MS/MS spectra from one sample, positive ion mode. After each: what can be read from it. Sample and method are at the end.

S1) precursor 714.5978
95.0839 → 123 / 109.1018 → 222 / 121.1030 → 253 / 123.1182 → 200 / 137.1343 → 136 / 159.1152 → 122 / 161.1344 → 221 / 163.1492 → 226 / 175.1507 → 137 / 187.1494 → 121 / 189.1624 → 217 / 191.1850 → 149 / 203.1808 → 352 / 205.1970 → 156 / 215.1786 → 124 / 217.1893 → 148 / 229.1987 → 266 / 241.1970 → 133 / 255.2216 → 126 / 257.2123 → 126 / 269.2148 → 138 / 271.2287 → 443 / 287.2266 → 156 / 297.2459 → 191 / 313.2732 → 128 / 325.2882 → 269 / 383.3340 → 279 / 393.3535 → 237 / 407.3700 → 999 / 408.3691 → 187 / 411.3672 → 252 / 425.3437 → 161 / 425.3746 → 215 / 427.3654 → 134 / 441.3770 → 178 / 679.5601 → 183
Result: Best ion formula, uncertain: C45H80NO5+. RT = 18.6 min

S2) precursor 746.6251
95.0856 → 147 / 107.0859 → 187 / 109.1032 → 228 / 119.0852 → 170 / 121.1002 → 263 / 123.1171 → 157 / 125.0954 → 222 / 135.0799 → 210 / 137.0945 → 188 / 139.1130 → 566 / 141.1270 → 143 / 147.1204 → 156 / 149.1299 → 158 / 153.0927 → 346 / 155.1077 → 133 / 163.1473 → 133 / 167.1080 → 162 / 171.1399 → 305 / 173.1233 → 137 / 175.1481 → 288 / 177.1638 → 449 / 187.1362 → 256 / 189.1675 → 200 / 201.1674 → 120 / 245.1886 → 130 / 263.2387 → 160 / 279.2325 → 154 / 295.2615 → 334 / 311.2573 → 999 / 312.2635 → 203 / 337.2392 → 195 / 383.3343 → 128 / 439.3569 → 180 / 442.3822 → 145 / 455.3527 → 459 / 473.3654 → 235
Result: Low-mass fragments fit 163.1473 C12H19+, 141.1270 C9H17O+, 135.0799 C9H11O+, 125.0954 C8H13O+, 119.0852 C9H11+, 95.0856 C7H11+. Formula: undetermined. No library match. RT = 18.6 min

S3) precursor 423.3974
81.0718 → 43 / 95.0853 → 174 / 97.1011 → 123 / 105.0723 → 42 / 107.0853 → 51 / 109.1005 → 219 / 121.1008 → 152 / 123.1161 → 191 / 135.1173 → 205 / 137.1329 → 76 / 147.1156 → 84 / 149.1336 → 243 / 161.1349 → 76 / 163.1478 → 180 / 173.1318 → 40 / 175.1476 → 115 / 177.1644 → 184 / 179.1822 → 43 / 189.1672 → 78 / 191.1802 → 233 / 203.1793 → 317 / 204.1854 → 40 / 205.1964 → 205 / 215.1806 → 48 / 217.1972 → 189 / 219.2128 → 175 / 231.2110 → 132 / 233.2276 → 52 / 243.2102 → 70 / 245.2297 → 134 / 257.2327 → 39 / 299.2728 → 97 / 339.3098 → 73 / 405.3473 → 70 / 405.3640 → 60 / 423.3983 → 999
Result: Low-mass fragments fit 173.1318 C13H17+, 163.1478 C12H19+, 147.1156 C11H15+, 123.1161 C9H15+, 109.1005 C8H13+, 107.0853 C8H11+, 97.1011 C7H13+, 95.0853 C7H11+. Formula: undetermined. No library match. RT = 18.7 min

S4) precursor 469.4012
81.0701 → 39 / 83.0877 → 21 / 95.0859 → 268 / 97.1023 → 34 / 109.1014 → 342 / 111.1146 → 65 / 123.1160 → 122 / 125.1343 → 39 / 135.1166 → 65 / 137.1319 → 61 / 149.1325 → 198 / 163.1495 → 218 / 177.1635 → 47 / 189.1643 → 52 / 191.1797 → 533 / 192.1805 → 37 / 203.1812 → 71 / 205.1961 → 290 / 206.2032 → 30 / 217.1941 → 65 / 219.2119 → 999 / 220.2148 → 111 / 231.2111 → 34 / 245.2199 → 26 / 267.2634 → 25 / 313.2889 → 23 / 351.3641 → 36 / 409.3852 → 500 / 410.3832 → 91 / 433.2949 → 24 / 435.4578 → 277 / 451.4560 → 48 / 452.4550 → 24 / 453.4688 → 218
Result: Low-mass fragments fit 137.1319 C10H17+, 135.1166 C10H15+, 123.1160 C9H15+. Formula: undetermined. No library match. RT = 18.7 min

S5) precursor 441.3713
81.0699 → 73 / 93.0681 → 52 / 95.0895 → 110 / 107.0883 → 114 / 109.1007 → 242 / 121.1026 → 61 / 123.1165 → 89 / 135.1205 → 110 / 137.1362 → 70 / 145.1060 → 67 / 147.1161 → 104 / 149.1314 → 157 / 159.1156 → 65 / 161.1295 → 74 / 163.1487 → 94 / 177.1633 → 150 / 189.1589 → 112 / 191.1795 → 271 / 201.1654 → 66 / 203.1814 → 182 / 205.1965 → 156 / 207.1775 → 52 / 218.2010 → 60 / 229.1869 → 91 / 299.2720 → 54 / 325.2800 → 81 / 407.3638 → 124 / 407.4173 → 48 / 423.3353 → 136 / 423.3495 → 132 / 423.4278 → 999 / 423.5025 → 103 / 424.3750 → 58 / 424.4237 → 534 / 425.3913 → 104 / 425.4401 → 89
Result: Low-mass fragments fit 159.1156 C12H15+, 147.1161 C11H15+, 123.1165 C9H15+, 109.1007 C8H13+, 81.0699 C6H9+. Formula: undetermined. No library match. RT = 18.7 min

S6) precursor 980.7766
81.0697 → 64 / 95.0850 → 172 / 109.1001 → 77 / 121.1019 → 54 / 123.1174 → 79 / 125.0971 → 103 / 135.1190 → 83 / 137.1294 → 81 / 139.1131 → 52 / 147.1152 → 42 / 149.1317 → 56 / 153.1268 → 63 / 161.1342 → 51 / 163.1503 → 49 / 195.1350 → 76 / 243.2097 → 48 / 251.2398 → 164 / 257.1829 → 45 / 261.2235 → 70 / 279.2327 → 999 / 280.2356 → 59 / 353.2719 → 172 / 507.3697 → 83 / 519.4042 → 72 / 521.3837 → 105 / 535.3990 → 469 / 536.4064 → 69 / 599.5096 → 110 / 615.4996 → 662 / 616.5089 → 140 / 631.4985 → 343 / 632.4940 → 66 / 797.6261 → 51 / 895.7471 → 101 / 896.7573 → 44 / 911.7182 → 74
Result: Low-mass fragments fit 153.1268 C10H17O+, 109.1001 C8H13+, 95.0850 C7H11+, 81.0697 C6H9+. Formula: undetermined. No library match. RT = 18.8 min

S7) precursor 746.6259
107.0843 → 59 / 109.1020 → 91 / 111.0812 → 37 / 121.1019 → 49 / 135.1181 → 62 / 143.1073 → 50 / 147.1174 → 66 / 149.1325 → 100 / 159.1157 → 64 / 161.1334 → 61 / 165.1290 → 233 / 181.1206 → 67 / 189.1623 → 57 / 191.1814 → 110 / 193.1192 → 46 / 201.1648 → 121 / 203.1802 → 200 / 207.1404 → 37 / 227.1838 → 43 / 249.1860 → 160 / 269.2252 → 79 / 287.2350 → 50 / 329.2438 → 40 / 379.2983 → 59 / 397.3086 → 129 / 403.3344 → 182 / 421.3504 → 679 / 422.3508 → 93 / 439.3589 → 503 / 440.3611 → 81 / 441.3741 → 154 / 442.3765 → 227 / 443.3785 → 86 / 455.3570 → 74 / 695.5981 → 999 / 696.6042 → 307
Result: Best ion formula, uncertain: C46H84NO6+. This scan alone may not settle the call. RT = 18.8 min.
Peak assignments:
  m/z 107.0843 C8H11+
  m/z 159.1157 C12H15+
  m/z 181.1206 C11H17O2+
  m/z 189.1623 C14H21+
  m/z 269.2252 C20H29+
  m/z 287.2350 C20H31O+
  m/z 379.2983 C27H39O+
  m/z 397.3086 C27H41O2+
  m/z 403.3344 C30H43+
  m/z 421.3504 C23H49O6+
  m/z 442.3765 C30H50O2+•

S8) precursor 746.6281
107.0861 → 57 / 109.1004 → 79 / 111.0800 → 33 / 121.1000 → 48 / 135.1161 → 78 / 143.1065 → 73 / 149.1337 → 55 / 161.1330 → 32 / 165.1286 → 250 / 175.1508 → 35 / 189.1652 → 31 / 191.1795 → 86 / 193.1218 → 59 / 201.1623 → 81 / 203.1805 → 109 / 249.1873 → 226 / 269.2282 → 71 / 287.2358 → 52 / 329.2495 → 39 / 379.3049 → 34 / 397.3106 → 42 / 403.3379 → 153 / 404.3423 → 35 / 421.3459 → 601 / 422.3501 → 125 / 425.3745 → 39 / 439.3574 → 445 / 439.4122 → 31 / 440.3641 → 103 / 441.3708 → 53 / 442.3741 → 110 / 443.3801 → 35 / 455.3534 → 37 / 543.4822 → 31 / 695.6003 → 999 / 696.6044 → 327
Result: Best ion formula, uncertain: C46H84NO6+. This scan alone may not settle the call. RT = 18.8 min

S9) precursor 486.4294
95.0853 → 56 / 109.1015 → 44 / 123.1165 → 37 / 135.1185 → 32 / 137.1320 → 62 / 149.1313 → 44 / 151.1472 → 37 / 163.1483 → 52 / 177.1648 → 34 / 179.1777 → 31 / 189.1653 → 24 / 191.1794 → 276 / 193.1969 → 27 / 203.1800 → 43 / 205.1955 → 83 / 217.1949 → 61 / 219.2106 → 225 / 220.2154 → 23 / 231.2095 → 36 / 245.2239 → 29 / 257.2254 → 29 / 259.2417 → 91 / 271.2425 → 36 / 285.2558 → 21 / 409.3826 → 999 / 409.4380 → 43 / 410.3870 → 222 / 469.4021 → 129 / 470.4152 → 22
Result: Neutral losses: NH3 to 469.4021. Low-mass fragments fit 137.1320 C10H17+, 95.0853 C7H11+. Formula: undetermined. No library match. RT = 18.9 min

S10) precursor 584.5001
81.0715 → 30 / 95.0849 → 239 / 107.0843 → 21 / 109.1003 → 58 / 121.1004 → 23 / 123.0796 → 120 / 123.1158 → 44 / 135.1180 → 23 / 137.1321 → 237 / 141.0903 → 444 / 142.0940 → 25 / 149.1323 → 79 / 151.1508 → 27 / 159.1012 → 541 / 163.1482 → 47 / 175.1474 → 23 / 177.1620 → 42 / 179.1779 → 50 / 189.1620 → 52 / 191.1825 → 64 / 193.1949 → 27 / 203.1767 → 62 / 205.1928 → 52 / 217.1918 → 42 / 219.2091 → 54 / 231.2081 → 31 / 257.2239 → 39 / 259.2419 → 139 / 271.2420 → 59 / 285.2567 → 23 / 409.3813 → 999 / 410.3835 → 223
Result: C38H66NO3+; most likely C38H62O3 as [M+NH4]+. No structure assigned. Likely class: Prenol lipids. RT = 18.9 min.
Peak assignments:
  m/z 95.0849 C7H11+
  m/z 109.1003 C8H13+
  m/z 123.0796 C8H11O+
  m/z 123.1158 C9H15+
  m/z 137.1321 C10H17+
  m/z 141.0903 C8H13O2+
  m/z 159.1012 C8H15O3+
  m/z 177.1620 C13H21+
  m/z 179.1779 C13H23+
  m/z 189.1620 C14H21+
  m/z 205.1928 C15H25+
  m/z 219.2091 C16H27+
  m/z 409.3813 C30H49+

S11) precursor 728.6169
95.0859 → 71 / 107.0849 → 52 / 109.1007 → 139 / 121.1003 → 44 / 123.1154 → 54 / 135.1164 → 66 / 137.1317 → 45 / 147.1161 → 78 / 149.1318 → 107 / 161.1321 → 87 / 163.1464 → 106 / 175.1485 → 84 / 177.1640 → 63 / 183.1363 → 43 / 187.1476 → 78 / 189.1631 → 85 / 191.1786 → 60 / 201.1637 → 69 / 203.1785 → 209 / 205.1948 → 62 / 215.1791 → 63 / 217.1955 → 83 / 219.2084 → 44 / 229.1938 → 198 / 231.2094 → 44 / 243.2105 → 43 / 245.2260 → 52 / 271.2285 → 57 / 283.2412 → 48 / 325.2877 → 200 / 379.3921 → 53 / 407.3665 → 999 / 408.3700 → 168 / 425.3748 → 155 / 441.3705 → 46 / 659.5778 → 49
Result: Low-mass fragments fit 163.1464 C12H19+, 161.1321 C12H17+, 147.1161 C11H15+, 135.1164 C10H15+, 123.1154 C9H15+, 109.1007 C8H13+, 107.0849 C8H11+. Formula: undetermined. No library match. RT = 18.9 min

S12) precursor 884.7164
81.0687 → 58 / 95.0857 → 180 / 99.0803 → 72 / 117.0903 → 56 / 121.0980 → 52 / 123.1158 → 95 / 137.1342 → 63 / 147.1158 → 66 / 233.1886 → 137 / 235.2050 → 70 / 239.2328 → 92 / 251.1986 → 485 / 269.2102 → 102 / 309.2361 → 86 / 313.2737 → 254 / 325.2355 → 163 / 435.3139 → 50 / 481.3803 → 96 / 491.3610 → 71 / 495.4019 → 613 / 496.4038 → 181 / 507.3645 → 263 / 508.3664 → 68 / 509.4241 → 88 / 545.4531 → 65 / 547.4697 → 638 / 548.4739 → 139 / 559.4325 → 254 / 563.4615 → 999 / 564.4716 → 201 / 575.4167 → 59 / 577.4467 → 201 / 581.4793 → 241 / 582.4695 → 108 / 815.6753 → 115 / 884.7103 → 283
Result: Low-mass fragments fit 147.1158 C11H15+, 123.1158 C9H15+, 117.0903 C6H13O2+, 99.0803 C6H11O+, 81.0687 C6H9+. Formula: undetermined. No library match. RT = 18.9 min

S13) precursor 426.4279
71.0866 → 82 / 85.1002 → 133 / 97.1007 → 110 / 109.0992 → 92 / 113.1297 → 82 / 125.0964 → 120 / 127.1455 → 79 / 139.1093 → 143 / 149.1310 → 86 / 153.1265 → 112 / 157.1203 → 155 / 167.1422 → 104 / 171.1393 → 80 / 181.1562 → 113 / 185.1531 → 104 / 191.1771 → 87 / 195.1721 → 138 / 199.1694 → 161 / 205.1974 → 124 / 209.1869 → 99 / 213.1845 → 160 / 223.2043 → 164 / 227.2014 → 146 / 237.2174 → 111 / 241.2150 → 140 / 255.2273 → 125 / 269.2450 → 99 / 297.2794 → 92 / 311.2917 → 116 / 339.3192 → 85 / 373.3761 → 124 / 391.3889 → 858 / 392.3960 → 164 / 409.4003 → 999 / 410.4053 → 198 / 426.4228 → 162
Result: C27H56NO2+; most likely C27H52O2 as [M+NH4]+. No structure assigned. RT = 19.0 min.
Peak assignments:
  m/z 85.1002 C6H13+
  m/z 97.1007 C7H13+
  m/z 153.1265 C10H17O+
  m/z 157.1203 C9H17O2+
  m/z 167.1422 C11H19O+
  m/z 185.1531 C11H21O2+
  m/z 195.1721 C13H23O+
  m/z 213.1845 C13H25O2+
  m/z 223.2043 C15H27O+
  m/z 241.2150 C15H29O2+
  m/z 269.2450 C17H33O2+
  m/z 311.2917 C20H39O2+
  m/z 391.3889 C27H51O+
  m/z 409.4003 C27H53O2+
  m/z 426.4228 C27H56NO2+ precursor

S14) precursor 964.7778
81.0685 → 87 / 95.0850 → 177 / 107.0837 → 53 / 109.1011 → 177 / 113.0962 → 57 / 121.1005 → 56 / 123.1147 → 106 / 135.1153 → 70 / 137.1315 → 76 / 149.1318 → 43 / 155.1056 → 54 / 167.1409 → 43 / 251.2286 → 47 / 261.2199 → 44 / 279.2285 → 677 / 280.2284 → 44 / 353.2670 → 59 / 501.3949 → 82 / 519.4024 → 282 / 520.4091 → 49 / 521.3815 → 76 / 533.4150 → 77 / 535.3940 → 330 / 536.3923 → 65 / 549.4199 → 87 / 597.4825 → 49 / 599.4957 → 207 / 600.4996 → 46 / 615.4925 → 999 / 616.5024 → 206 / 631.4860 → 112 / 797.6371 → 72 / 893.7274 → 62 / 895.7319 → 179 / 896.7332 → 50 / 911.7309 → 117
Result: Low-mass fragments fit 155.1056 C9H15O2+, 137.1315 C10H17+, 135.1153 C10H15+, 109.1011 C8H13+, 95.0850 C7H11+. Formula: undetermined. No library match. RT = 19.0 min

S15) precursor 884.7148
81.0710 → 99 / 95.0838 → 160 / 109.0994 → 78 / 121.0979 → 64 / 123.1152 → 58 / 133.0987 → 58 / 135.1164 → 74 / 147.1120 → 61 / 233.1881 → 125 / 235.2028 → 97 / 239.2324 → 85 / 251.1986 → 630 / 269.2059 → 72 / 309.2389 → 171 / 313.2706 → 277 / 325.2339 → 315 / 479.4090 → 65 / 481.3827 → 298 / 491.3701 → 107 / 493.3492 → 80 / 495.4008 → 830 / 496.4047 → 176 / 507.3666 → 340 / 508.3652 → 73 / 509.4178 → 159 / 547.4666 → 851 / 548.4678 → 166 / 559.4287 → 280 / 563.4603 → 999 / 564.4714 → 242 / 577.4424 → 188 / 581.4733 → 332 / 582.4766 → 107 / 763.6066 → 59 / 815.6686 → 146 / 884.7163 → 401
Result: Low-mass fragments fit 147.1120 C6H15N2O2+, 135.1164 C10H15+. Formula: undetermined. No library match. RT = 19.0 min

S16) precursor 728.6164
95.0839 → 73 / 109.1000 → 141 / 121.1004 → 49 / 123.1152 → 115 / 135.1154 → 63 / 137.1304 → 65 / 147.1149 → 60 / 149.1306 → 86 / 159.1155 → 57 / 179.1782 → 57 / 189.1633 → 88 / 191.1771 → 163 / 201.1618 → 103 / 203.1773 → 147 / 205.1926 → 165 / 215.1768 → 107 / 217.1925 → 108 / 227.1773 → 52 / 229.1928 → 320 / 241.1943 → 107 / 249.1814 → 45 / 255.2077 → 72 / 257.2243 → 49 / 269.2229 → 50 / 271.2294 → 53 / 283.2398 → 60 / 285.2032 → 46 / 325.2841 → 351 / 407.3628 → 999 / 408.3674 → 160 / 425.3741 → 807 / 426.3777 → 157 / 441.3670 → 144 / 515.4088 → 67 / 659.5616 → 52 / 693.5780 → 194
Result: Best ion formula, uncertain: C46H82NO5+. This scan alone may not settle the call. RT = 19.1 min.
Peak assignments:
  m/z 95.0839 C7H11+
  m/z 109.1000 C8H13+
  m/z 123.1152 C9H15+
  m/z 135.1154 C10H15+
  m/z 147.1149 C11H15+
  m/z 159.1155 C12H15+
  m/z 179.1782 C13H23+
  m/z 189.1633 C14H21+
  m/z 201.1618 C15H21+
  m/z 203.1773 C15H23+
  m/z 227.1773 C17H23+
  m/z 229.1928 C17H25+
  m/z 241.1943 C18H25+
  m/z 257.2243 C19H29+
  m/z 283.2398 C21H31+
  m/z 285.2032 C16H29O4+
  m/z 407.3628 C30H47+
  m/z 425.3741 C30H49O+
  m/z 693.5780 C46H77O4+

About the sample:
Species: Euphorbia abdelkuri
MS platform: maXis
Study design: Pooled ethyl acetate extracts of 43 Euphorbia species from a botanical garden greenhouse were profiled by LC-MS/MS to compare specialized metabolite diversity across species and subgeneric clades. The design is a species survey with one pooled extract per species.
Material: whole plant, pooled specimens
Setting: botanical garden greenhouse
Method: LC-MS/MS reverse phase C18, ESI positive, qTOF maXis II
Extract: ethyl acetate then acetonitrile
Project: Metabolomic profiles of 43 Euphorbia species
Tags: Euphorbia, LC-MS
